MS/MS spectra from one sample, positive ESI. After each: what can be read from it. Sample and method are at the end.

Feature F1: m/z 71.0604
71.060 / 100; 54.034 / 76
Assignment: Tentatively Aminopropionitrile, N#CCCN or a related isomer (C3H6N2, [M+H]+). (p = 0.51). Observed at 174 s.
Peak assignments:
  54.034 = C3H4N+ (loss of NH3)
  71.060 = precursor
Candidates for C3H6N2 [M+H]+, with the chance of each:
  Aminopropionitrile, N#CCCN, p=0.47
  not listed, p=0.53

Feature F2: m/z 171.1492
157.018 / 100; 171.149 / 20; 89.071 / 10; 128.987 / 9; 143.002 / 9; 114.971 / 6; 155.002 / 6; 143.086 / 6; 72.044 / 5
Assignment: Best ion formula, uncertain: C9H19N2O+. Much of the strong signal is not assigned to this ion. Observed at 174 s.

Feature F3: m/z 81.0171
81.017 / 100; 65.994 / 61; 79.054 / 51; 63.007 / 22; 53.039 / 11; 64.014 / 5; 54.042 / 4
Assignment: Precursor loses H2O to 63.007. Formula: undetermined. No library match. Observed at 174 s.

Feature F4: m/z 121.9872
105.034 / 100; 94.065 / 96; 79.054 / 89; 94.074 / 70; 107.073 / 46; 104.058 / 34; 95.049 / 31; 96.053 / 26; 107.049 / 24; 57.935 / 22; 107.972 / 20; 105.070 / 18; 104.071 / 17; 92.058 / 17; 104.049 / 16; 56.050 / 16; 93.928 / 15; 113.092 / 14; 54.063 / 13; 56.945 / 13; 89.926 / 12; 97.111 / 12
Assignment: Formula: undetermined. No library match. Observed at 175 s.

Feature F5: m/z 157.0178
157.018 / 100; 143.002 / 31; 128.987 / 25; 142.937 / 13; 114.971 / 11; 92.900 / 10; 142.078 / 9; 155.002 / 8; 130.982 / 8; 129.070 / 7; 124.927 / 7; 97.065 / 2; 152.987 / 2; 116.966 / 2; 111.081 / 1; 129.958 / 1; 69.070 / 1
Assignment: Precursor loses C2H4 to 128.987, C3H6 to 114.971. Formula: undetermined. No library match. Observed at 176 s.

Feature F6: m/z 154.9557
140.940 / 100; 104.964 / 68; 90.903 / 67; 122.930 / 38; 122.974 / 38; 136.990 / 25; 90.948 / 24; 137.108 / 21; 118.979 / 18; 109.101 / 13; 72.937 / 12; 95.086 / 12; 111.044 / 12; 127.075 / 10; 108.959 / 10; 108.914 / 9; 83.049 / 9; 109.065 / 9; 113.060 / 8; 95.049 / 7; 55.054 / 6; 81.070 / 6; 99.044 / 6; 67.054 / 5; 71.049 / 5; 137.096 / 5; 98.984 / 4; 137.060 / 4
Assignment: Reads as iron adduct ion (FeC2H8O2Cl+). (p = 0.97). Observed at 177 s.

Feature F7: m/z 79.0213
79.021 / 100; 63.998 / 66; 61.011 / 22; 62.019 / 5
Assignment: Dimethyl sulfoxide, C[S+](C)[O-]; C2H6OS, [M+H]+. No standard was run. (p = 0.90). Observed at 177 s.
Peak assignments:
  61.011 = C2H5S+ (loss of H2O)
  79.021 = precursor
Candidates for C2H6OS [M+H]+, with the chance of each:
  Dimethyl sulfoxide, C[S+](C)[O-], p=0.90
  not listed, p=0.10

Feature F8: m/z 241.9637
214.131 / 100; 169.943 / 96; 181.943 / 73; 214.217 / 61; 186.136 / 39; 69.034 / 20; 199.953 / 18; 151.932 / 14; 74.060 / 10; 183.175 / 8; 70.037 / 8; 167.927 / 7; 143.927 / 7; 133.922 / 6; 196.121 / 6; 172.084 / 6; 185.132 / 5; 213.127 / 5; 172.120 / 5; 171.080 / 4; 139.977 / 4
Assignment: Precursor loses C2H2O to 199.953, C2H4O2 to 181.943. Formula: undetermined. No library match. Observed at 178 s.

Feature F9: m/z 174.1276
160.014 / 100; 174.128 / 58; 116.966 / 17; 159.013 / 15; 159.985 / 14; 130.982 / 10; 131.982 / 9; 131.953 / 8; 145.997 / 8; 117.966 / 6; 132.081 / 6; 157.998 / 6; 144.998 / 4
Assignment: Best ion formula, uncertain: C12H16N+. The call may need more than this one scan. Much of the strong signal is not assigned to this ion. Observed at 178 s.

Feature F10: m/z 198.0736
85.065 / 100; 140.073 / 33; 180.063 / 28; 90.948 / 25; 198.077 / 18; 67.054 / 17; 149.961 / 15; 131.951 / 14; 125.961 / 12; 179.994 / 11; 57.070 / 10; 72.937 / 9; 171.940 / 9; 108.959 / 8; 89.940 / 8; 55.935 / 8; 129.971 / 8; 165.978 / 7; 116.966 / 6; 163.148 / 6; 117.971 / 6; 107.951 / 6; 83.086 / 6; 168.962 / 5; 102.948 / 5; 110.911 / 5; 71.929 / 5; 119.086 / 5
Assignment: Best ion formula, uncertain: C9H12NO4+. Observed at 178 s.

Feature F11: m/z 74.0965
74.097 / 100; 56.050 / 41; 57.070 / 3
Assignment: Best ion formula, uncertain: C4H12N+. Observed at 179 s.

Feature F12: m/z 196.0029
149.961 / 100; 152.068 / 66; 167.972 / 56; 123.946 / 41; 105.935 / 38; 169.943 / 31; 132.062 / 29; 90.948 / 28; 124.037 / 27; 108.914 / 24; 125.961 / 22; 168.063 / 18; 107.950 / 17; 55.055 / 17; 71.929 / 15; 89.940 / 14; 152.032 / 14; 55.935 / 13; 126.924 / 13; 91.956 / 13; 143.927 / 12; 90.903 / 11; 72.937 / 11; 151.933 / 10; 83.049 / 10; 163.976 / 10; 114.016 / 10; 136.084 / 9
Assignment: Reads as iron adduct ion (FeC4H12O5+). (p = 0.97). Observed at 179 s.

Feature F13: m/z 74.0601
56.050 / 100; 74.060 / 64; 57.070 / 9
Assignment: C3H8NO+; most likely C3H7NO as [M+H]+. No structure assigned. (p = 0.92). Observed at 179 s.
Peak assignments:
  56.050 = C3H6N+ (loss of H2O)
  74.060 = precursor
Candidates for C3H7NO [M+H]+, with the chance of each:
  Aminoacetone, CC(=O)CN, p=0.51
  not listed, p=0.49

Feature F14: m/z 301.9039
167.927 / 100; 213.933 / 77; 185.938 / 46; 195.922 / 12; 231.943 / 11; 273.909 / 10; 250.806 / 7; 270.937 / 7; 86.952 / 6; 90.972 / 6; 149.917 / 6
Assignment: Likely inorganic or metal-containing ion. (p = 0.80). Observed at 180 s.

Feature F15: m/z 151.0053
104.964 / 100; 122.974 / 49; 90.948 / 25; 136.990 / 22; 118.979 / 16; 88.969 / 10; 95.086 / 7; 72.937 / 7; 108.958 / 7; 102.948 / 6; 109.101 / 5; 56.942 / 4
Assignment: Likely inorganic or metal-containing ion. (p = 0.80). Observed at 181 s.

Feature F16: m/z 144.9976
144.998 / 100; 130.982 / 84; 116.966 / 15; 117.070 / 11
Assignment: Likely inorganic or metal-containing ion. (p = 0.80). Observed at 182 s.

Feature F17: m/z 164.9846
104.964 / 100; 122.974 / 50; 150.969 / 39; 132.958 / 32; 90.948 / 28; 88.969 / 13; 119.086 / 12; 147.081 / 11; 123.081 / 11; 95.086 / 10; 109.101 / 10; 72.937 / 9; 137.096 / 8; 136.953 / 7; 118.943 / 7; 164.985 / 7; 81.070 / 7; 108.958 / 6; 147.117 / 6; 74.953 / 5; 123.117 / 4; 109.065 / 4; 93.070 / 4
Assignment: Reads as iron adduct ion (FeC3H9O4+). (p = 0.97). Observed at 182 s.

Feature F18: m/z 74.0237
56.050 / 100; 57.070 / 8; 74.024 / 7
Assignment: Best ion formula, uncertain: C2H4NO2+. Possibly formed in the source. Observed at 182 s.

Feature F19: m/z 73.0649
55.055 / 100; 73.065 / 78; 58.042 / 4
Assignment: C4H9O+; most likely C4H8O as [M+H]+. No structure assigned. (p = 0.95). Observed at 183 s.
Peak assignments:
  55.055 = C4H7+ (loss of H2O)
  73.065 = precursor
Candidates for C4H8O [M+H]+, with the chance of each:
  Butanone, CCC(C)=O, p=0.47
  2-methylpropanal, CC(C)C=O, p=0.11
  not listed, p=0.42

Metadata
Instrument: Q Exactive HF
Study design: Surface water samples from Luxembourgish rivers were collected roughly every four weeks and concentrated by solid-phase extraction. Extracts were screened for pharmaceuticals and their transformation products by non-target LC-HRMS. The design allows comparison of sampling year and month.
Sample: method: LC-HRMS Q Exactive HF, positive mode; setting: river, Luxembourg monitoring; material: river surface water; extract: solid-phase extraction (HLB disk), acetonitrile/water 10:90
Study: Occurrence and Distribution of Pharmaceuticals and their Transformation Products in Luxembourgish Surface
